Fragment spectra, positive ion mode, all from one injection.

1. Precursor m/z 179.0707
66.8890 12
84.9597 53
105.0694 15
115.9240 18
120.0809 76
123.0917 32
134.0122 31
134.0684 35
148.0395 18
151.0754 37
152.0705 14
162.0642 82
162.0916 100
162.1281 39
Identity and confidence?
Losses from the precursor: CO to 151.0754, C2H7N to 134.0122, C2H2O3 to 105.0694. Low-mass fragments fit 148.0395 C8H6NO2+. It comes off at 9.4 min.

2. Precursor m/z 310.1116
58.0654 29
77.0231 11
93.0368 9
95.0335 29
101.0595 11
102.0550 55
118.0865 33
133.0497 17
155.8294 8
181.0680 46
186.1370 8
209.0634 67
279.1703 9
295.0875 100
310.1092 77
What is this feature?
C15H20NO4S+; most likely C15H19NO4S as [M+H]+. No structure assigned. It comes off at 9.5 min.
Assigned peaks: 58.0654: C3H8N+; 77.0231: C2H5O3+; 93.0368: C3H9OS+; 95.0335: C2H7O4+; 101.0595: C5H9O2+; 102.0550: C4H8NO2+; 118.0865: C5H12NO2+; 133.0497: C5H9O4+; 181.0680: C10H13OS+; 209.0634: C11H13O2S+; 295.0875: C14H17NO4S+•; 310.1092: precursor

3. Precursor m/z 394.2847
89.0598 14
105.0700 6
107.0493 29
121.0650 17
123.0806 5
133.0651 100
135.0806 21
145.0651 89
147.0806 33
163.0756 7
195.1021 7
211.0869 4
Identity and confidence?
Low-mass fragments fit 147.0806 C10H11O+, 135.0806 C9H11O+, 121.0650 C8H9O+, 107.0493 C7H7O+, 105.0700 C8H9+, 89.0598 C4H9O2+. It comes off at 19.0 min.

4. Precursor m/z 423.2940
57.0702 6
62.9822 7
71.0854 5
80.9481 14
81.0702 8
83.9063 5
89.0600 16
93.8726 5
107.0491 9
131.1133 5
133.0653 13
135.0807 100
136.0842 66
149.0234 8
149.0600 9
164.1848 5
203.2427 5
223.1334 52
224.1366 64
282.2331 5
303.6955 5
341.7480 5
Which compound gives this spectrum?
Low-mass fragments fit 149.0234 C8H5O3+, 135.0807 C9H11O+, 107.0491 C7H7O+, 89.0600 C4H9O2+, 81.0702 C6H9+, 71.0854 C5H11+, 57.0702 C4H9+. Possible markers: 89.0600 (polyethylene glycol unit). It comes off at 15.7 min.

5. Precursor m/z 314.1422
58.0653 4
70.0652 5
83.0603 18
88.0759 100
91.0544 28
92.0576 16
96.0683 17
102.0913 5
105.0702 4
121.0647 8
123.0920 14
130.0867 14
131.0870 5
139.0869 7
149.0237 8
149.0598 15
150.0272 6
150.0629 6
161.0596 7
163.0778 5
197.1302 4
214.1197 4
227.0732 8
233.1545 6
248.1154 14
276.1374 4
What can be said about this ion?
Low-mass fragments fit 130.0867 C6H12NO2+, 123.0920 C7H11N2+, 121.0647 C8H9O+, 102.0913 C5H12NO+, 91.0544 C7H7+, 88.0759 C4H10NO+, 83.0603 C4H7N2+. Possible markers: 91.0544 (benzyl or tropylium). It comes off at 11.0 min.

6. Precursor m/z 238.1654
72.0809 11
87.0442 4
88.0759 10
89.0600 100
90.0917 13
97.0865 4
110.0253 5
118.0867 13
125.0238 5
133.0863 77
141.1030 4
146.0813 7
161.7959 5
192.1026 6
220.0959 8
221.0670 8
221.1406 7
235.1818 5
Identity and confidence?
C10H24NO5+; most likely C10H20O5 as [M+NH4]+. No structure assigned. Likely class: Organooxygen compounds. It comes off at 9.2 min.
Assigned peaks: 87.0442: C4H7O2+; 89.0600: C4H9O2+; 133.0863: C6H13O3+
Chance of each structure: 15-Crown-5, C1COCCOCCOCCOCCO1 as [M+NH4]+ 0.47; 2-[2-[2-[2-(2-aminoethoxy)ethoxy]ethoxy]ethoxy]ethanol, NCCOCCOCCOCCOCCO as [M+H]+ 0.24; 1,2,5,8,11-pentaoxacyclopentadecane, C1CCOOCCOCCOCCOC1 as [M+NH4]+ 0.04; other 0.25

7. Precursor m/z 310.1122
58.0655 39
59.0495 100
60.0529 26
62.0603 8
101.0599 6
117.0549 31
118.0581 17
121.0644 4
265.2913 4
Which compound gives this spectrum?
Candidate ion formulas, none certain: C15H20NO4S+, score 0.34. Low-mass fragments fit 117.0549 C5H9O3+, 101.0599 C5H9O2+, 62.0603 C2H8NO+, 59.0495 C3H7O+, 58.0655 C3H8N+. It comes off at 10.3 min.

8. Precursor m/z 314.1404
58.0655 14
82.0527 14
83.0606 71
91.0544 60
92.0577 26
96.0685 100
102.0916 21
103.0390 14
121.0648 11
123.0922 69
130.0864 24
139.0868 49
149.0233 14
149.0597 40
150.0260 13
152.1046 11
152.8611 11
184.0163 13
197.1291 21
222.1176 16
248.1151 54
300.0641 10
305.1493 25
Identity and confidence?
Low-mass fragments fit 130.0864 C6H12NO2+, 123.0922 C7H11N2+, 121.0648 C8H9O+, 103.0390 C4H7O3+, 102.0916 C5H12NO+, 91.0544 C7H7+, 83.0606 C4H7N2+, 58.0655 C3H8N+. Possible markers: 91.0544 (benzyl or tropylium). It comes off at 11.9 min.

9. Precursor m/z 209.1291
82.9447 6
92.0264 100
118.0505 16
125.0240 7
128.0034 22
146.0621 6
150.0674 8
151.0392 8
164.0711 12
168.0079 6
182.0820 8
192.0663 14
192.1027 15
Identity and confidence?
Ion formula probably C11H17N2O2+. It comes off at 4.9 min.
Assigned peaks: 92.0264: C6H4O+•; 164.0711: C9H10NO2+ (C2H7N lost); 192.1027: C11H14NO2+ (NH3 lost)

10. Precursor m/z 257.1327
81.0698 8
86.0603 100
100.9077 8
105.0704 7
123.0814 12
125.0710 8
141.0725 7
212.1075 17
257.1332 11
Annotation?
Candidate ion formulas, none certain: C12H21N2O2S+, score 0.65. Top candidate: [M+H]+ of C12H20N2O2S. Under C12H21N2O2S+: assigned ions: 125.0710 C6H9N2O+, 123.0814 C8H11O+, 105.0704 C8H9+, 86.0603 C4H8NO+, 81.0698 C6H9+. It comes off at 9.4 min.

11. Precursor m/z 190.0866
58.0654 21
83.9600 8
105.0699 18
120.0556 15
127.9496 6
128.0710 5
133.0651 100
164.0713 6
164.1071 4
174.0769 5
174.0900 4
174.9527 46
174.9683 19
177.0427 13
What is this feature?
Low-mass fragments fit 120.0556 C6H6N3+, 105.0699 C8H9+, 58.0654 C3H8N+. It comes off at 9.7 min.

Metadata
Mass spectrometer: Q Exactive
Preparation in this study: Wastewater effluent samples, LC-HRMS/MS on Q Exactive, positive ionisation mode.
Method: positive mode LC-MS/MS Q Exactive
Material: wastewater effluent
Dataset: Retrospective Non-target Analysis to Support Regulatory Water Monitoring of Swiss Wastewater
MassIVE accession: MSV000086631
